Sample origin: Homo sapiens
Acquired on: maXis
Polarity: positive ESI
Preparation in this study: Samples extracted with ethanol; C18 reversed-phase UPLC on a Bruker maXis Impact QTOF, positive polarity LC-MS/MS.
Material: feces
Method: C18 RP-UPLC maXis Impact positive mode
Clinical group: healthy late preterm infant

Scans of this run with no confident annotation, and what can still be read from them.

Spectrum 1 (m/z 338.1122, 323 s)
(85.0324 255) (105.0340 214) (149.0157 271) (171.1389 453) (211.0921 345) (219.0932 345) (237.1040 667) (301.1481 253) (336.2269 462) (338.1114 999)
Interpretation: Best ion formula, uncertain: C18H18NaO5+. The selected precursor is its M+1 isotope peak.

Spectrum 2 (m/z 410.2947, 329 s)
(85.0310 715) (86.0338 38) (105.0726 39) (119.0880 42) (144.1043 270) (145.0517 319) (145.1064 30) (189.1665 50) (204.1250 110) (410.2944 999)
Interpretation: Assigned ions: 145.0517 C6H9O4+, 85.0310 C4H5O2+. Tentatively the lipid CAR 16:3;O (C23H39NO5, [M+H]+). (p = 0.77)

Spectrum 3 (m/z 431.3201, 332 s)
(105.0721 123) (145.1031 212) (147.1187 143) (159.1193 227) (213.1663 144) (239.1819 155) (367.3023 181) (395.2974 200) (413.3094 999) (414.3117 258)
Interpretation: Mass differences fit H2O to 413.3094, 2 H2O to 395.2974, CH2O2 + H2O to 367.3023. Likely formula C27H46O6 ([M+H-2H2O]+, ion C27H43O4+). (p = 0.70).
Candidates, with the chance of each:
  CC(CCCC(C)(O)C(=O)O)C1CCC2C3C(O)CC4CC(O)CCC4(C)C3CC(O)C12C as [M+H-2H2O]+ 0.12
  CC(=CCCC(C)C1CCC2C3C(O)CC4CC(O)CCC4(C)C3CC(O)C12C)C(=O)O as [M+H-H2O]+ 0.04
  CC(CCC(O)C(C)C(=O)O)C1CCC2C3C(O)CC4CC(O)CCC4(C)C3CC(O)C12C as [M+H-2H2O]+ 0.03
  not listed 0.81

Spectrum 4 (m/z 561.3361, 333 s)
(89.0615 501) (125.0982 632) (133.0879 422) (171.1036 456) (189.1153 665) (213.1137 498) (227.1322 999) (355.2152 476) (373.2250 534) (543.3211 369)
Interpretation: Main product ions: 227.1322 C12H19O4+, 189.1153 C9H17O4+, 125.0982 C8H13O+. Best ion formula, uncertain: C28H49O11+.

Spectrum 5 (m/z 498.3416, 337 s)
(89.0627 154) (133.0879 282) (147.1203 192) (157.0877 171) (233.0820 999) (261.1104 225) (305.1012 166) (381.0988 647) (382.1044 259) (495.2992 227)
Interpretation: Unknown.

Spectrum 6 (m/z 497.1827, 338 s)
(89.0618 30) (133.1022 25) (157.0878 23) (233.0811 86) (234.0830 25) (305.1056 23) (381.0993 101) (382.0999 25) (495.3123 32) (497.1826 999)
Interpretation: Likely formula C25H30O9 ([M+Na]+, ion C25H30NaO9+). Class: Benzene and substituted derivatives. A better scan would help confirm this. (p = 0.86)

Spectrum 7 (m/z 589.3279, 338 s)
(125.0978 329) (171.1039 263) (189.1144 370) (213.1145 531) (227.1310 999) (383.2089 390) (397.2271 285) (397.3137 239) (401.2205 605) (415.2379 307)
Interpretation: Fragment formulas: 401.2205 C20H33O8+, 383.2089 C20H31O7+, 227.1310 C12H19O4+, 213.1145 C11H17O4+. Best ion formula, uncertain: C29H49O12+.

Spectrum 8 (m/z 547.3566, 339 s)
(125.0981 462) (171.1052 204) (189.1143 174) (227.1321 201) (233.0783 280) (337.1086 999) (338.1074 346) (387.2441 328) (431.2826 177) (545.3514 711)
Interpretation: Best ion formula, uncertain: C28H51O10+. A better scan would help confirm this.

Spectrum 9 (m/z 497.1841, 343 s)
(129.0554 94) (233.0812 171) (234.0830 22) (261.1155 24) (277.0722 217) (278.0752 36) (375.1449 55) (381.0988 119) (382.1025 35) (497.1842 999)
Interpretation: Peaks explained: 381.0988 C19H18NaO7+, 261.1155 C15H17O4+, 129.0554 C6H9O3+. Likely formula C25H30O9 ([M+Na]+, ion C25H30NaO9+). (p = 0.89)

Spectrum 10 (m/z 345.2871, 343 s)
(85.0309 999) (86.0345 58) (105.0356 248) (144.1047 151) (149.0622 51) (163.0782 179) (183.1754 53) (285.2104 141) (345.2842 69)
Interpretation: Fragments with one fitting formula: 85.0309 C4H5O2+. Candidate ion formulas, none certain: C17H37N4O3+ (90% of fragment height).

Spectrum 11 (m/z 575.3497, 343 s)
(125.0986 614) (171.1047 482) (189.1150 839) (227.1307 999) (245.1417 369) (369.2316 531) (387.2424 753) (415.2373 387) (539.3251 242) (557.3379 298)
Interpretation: Mass differences fit H2O to 557.3379. Assigned ions: 387.2424 C20H35O7+, 227.1307 C12H19O4+, 189.1150 C9H17O4+. Best ion formula, uncertain: C29H51O11+.

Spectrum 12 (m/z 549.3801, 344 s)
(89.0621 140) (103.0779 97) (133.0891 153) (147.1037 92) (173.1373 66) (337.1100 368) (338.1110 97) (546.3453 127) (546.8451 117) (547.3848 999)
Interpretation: Fragments with one fitting formula: 103.0779 C5H11O2+, 89.0621 C4H9O2+.

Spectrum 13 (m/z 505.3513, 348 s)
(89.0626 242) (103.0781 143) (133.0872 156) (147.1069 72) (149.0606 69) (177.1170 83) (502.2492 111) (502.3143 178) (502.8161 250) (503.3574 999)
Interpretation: Fragments with one fitting formula: 103.0781 C5H11O2+.

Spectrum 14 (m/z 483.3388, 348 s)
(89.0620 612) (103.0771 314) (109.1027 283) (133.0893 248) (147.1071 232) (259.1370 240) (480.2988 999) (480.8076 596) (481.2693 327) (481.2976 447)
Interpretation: Fragments with one fitting formula: 109.1027 C8H13+, 89.0620 C4H9O2+. Possible markers: 89.0620 (polyethylene glycol unit).

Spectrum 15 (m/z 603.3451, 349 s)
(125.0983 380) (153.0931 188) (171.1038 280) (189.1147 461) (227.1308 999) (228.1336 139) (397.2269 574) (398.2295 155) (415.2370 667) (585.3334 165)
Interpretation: Mass differences fit H2O to 585.3334. Assigned ions: 415.2370 C21H35O8+, 227.1308 C12H19O4+. Best ion formula, uncertain: C30H51O12+.

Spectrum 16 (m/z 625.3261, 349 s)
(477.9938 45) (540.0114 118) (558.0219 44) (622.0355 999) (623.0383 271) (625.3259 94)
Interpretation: Best ion formula, uncertain: C30H50NaO12+. A better scan would help confirm this. Much of the strong signal is not assigned to this ion.

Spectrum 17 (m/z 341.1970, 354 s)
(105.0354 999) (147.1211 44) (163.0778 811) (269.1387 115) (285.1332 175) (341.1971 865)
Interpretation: Mass differences fit C4H8 to 285.1332. Candidate ion formulas, none certain: C18H29O6+ (86% of fragment height). If right, neutral C18H28O6, [M+H]+. Under C18H29O6+: main product ions: 285.1332 C14H21O6+, 163.0778 C10H11O2+, 105.0354 C7H5O+.

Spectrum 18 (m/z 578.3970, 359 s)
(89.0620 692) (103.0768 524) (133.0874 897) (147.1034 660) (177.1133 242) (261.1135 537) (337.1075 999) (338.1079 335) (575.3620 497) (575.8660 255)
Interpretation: Fragments with one fitting formula: 89.0620 C4H9O2+. Possible markers: 89.0620 (polyethylene glycol unit).

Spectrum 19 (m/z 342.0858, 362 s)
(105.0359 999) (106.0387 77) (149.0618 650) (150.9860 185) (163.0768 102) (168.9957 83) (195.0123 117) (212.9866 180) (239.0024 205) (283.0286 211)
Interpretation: Candidate ion formulas, none certain: C13H17N3O6P+ (95% of fragment height).

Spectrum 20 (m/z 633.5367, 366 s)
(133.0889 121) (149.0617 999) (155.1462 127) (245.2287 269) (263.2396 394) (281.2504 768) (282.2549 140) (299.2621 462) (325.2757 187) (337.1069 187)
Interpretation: Best ion formula, uncertain: C36H73O8+. A better scan would help confirm this. (p = 0.88)

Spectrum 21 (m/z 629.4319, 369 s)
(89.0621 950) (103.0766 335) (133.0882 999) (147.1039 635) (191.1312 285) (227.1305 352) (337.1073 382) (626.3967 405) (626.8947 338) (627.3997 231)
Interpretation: Fragments with one fitting formula: 89.0621 C4H9O2+. Possible markers: 89.0621 (polyethylene glycol unit).

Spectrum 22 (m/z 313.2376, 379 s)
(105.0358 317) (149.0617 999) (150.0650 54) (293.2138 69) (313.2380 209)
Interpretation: Candidate ion formulas, none certain: C18H33O4+ (75% of fragment height). If right, neutral C18H32O4, [M+H]+. Under C18H33O4+: fragments: 149.0617 C9H9O2+, 105.0358 C7H5O+.

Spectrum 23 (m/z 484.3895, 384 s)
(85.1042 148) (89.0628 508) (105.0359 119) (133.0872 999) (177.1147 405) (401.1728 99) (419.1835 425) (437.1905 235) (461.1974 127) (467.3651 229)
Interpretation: Mass differences fit NH3 to 467.3651. Likely formula C24H50O8 ([M+NH4]+, ion C24H54NO8+). A better scan would help confirm this. (p = 0.70).
Candidates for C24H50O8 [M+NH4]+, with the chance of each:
  CCCCCCCCCCOCCOCCOCCOCCOCCOCCOCCO 0.29
  not listed 0.71

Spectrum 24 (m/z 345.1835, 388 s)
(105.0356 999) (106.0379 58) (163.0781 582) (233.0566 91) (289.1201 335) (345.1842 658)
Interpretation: Mass differences fit C4H8 to 289.1201. Likely formula C15H31O5P ([M+Na]+, ion C15H31NaO5P+). Class: Organic phosphonic acids and derivatives. A better scan would help confirm this. (p = 0.72).
Candidates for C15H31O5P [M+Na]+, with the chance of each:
  butyl 3-dibutoxyphosphorylpropanoate, CCCCOC(=O)CCP(=O)(OCCCC)OCCCC 0.33
  butyl 2-dibutoxyphosphorylpropanoate, CCCCOC(=O)C(C)P(=O)(OCCCC)OCCCC 0.05
  not listed 0.62

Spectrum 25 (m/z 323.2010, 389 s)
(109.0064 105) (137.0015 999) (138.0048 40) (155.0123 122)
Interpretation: [M+H]+ of C15H31O5P, probably butyl 3-dibutoxyphosphorylpropanoate, CCCCOC(=O)CCP(=O)(OCCCC)OCCCC. Class: Organic phosphonic acids and derivatives. (p = 0.72).
Candidates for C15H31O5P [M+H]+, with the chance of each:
  butyl 3-dibutoxyphosphorylpropanoate, CCCCOC(=O)CCP(=O)(OCCCC)OCCCC 0.72
  not listed 0.28

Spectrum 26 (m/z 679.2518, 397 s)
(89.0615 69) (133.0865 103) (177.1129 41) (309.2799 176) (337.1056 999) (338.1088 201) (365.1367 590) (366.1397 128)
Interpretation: Fragments with one fitting formula: 89.0615 C4H9O2+. Candidate ion formulas, none certain: C29H43O18+ (86% of fragment height).

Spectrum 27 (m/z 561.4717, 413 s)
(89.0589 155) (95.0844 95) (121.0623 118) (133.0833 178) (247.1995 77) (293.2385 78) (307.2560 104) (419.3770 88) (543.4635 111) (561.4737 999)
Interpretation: Mass differences fit H2O to 543.4635. Fragments with one fitting formula: 89.0589 C4H9O2+. Possible markers: 89.0589 (polyethylene glycol unit).

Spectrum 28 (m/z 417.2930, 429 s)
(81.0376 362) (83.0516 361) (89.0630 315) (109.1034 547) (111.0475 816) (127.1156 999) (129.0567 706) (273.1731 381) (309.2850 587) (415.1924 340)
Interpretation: Fragments with one fitting formula: 109.1034 C8H13+, 83.0516 C5H7O+.

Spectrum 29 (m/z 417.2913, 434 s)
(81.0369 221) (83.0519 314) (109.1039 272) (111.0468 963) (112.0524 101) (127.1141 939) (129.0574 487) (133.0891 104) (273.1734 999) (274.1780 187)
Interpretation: Fragments with one fitting formula: 111.0468 C6H7O2+, 109.1039 C8H13+.

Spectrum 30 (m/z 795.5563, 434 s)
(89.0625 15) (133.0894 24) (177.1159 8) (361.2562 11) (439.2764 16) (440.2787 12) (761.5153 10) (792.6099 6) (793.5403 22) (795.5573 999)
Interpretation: Best ion formula, uncertain: C39H80NaO14+. Another ion of the same compound would help confirm this.

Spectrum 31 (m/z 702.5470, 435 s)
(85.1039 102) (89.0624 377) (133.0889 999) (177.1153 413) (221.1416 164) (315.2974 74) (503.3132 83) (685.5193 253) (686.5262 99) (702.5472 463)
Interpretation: Mass differences fit NH3 to 685.5193. [M+NH4]+ of C35H72O12; a weak lead is CCCCCCCCCCCCCOCCOCCOCCOCCOCCOCCOCCOCCOCCOCCOCCO or something close to it. A better scan would help confirm this. (p = 0.51).
Candidates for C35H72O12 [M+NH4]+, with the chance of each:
  CCCCCCCCCCCCCOCCOCCOCCOCCOCCOCCOCCOCCOCCOCCOCCO 0.37
  CC(C)CCCCCCCCCCOCCOCCOCCOCCOCCOCCOCCOCCOCCOCCOCCO 0.06
  not listed 0.57

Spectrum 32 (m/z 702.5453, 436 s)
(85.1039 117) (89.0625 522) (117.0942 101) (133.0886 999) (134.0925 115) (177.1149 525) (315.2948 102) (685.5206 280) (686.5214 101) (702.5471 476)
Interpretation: Mass differences fit NH3 to 685.5206. [M+NH4]+ of C35H72O12; a weak lead is CCCCCCCCCCCCCOCCOCCOCCOCCOCCOCCOCCOCCOCCOCCOCCO or something close to it. Class: Organooxygen compounds. (p = 0.52).
Candidates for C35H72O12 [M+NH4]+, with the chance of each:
  CCCCCCCCCCCCCOCCOCCOCCOCCOCCOCCOCCOCCOCCOCCOCCO 0.41
  CC(C)CCCCCCCCCCOCCOCCOCCOCCOCCOCCOCCOCCOCCOCCOCCO 0.07
  not listed 0.52

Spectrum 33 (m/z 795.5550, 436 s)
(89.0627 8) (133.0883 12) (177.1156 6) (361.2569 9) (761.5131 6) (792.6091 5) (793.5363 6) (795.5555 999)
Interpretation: Best ion formula, uncertain: C39H80NaO14+. Another ion of the same compound would help confirm this. (p = 0.71)

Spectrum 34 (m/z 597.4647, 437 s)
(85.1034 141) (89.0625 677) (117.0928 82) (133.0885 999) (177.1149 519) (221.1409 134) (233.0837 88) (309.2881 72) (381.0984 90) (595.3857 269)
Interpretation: Likely formula C31H64O10 ([M+H]+, ion C31H65O10+). Class: Organooxygen compounds. A better scan would help confirm this. (p = 0.88).
Candidates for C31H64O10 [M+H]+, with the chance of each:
  CCCCCCCCCCCCCOCCOCCOCCOCCOCCOCCOCCOCCOCCO 0.21
  CC(C)CCCCCCCCCCOCCOCCOCCOCCOCCOCCOCCOCCOCCO 0.03
  CCCCCCCCCCC(C)COCCOCCOCCOCCOCCOCCOCCOCCOCCO 0.03
  not listed 0.73
